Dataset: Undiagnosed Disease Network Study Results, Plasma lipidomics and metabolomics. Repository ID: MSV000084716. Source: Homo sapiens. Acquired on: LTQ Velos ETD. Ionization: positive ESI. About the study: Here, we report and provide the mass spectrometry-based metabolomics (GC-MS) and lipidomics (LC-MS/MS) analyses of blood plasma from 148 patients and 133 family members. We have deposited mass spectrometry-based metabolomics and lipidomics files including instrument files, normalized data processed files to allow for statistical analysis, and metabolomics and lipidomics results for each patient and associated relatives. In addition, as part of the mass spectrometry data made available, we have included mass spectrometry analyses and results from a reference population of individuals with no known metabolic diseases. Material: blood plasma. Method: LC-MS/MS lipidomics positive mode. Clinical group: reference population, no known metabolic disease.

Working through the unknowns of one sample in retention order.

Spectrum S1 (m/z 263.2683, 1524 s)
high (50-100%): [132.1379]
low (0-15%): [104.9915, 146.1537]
Ion formula probably C14H35N2O2+. Estimated probability 0.74.
Peaks:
- 132.1379 C7H18NO+

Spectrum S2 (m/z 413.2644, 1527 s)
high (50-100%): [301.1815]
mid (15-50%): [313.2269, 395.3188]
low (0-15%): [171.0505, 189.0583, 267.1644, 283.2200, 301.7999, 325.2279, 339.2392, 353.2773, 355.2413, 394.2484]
Ion formula probably C24H38NaO4+. A better scan would help confirm this.

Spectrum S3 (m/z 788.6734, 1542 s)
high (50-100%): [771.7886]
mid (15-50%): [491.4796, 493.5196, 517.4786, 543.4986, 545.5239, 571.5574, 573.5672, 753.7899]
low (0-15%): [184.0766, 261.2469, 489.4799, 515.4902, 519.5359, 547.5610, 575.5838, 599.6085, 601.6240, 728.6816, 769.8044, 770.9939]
Ion formula probably C49H90NO6+.

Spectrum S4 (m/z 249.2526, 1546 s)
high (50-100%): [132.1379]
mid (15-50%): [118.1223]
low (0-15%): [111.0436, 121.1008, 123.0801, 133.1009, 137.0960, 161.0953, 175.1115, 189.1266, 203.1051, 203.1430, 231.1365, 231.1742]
Small ions: 132.1379 C7H18NO+, 118.1223 C6H16NO+.

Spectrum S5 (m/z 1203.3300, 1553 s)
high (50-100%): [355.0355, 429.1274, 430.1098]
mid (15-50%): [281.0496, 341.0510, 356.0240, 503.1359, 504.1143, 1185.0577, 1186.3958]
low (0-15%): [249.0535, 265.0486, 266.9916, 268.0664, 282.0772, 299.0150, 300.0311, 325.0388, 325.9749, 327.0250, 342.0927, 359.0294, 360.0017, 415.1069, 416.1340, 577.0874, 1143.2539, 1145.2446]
Likely siloxane background ion. A better scan would help confirm this. Estimated probability 0.93.

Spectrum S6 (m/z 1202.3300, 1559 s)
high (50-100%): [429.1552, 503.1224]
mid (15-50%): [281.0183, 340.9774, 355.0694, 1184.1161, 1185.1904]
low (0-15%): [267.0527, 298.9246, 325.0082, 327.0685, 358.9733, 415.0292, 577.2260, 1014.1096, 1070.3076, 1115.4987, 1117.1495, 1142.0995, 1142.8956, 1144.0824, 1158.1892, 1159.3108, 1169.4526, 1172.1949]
Likely siloxane background ion. A better scan would help confirm this. Estimated probability 0.93.

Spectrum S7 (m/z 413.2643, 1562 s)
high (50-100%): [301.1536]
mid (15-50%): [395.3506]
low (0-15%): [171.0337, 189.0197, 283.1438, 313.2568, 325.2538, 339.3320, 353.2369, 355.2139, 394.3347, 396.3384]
Ion formula probably C24H38NaO4+. A better scan would help confirm this.

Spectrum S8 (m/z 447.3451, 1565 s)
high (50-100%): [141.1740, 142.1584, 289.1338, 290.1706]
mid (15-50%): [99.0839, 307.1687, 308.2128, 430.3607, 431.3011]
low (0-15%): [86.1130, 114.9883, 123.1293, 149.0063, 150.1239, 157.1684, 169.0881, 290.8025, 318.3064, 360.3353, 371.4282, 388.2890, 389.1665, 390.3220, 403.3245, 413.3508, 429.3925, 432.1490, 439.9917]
Ion formula probably C28H47O4+. A better scan would help confirm this. Much of the strong signal is not assigned to this ion.

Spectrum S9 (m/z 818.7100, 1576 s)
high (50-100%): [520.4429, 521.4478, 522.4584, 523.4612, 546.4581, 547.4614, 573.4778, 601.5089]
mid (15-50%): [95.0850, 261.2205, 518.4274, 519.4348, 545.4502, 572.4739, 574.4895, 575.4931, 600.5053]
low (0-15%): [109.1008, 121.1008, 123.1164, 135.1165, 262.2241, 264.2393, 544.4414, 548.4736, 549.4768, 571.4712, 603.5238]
Ion formula probably C51H94NO6+. What was isolated is the M+2 isotope of that ion.

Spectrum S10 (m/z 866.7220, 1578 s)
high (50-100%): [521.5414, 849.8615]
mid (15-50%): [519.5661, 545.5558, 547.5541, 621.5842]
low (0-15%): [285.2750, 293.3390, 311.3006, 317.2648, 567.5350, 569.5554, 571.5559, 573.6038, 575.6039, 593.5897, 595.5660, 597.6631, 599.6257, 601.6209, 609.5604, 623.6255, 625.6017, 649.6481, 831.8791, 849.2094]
Composition C55H96NO6+; not identified further. A better scan would help confirm this.

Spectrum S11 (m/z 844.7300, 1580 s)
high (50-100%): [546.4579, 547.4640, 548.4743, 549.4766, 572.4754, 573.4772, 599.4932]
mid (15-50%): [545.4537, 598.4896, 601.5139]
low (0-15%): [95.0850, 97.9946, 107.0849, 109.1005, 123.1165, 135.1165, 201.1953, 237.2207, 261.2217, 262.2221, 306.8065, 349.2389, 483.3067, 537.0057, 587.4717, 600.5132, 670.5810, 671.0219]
Ion formula probably C53H96NO6+. What was isolated is the M+2 isotope of that ion.

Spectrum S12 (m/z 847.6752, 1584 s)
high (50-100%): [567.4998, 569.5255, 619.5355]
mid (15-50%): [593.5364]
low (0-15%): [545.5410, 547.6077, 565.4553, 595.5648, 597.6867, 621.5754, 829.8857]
Composition C53H92NaO6+; not identified further. A better scan would help confirm this.

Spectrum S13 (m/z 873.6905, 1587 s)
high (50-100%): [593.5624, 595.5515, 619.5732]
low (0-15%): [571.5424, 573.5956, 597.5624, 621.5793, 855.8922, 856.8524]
Composition C55H94NaO6+; not identified further. A better scan would help confirm this.

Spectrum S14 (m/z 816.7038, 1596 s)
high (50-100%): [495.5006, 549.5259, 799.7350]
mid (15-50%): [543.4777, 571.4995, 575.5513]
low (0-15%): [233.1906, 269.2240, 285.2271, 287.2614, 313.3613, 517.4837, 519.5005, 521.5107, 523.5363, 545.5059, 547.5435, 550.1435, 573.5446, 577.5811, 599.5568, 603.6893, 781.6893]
Ion formula probably C51H94NO6+. Likely class: Glycerolipids. Estimated probability 0.81.
Peaks:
- 547.5435 C37H71O2+
- 549.5259 C39H67N+•
- 573.5446 C35H73O5+
- 599.5568 C37H75O5+
- 781.6893 C51H91NO4+•

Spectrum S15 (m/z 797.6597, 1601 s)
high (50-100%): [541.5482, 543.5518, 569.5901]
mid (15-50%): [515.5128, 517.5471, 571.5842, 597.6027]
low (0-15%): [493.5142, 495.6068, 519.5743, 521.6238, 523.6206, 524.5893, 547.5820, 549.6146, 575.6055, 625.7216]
Composition C49H90NaO6+; not identified further. A better scan would help confirm this.

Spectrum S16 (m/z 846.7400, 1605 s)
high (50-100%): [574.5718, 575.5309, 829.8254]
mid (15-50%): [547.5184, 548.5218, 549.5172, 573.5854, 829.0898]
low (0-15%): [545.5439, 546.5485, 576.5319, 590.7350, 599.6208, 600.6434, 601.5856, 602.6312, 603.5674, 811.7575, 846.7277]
Ion formula probably C53H98NO6+. What was isolated is the M+2 isotope of that ion.

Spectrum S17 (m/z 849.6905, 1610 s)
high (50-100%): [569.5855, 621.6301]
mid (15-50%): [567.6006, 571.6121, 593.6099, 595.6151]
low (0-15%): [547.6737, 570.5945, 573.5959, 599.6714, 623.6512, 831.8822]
Ion formula probably C53H94NaO6+.
Peaks:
- 569.5855 C37H77O3+

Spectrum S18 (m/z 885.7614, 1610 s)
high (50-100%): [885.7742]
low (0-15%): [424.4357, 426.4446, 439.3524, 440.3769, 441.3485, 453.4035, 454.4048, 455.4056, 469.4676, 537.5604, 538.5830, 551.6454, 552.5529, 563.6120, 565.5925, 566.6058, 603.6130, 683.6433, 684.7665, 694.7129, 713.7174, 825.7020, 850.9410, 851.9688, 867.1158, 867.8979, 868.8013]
Ion formula probably C55H101N2O6+. Another ion of the same compound would help confirm this.

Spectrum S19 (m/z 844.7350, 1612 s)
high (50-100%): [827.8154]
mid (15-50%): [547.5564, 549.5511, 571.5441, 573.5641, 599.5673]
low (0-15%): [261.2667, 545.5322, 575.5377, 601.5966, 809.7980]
Ion formula probably C53H98NO6+.
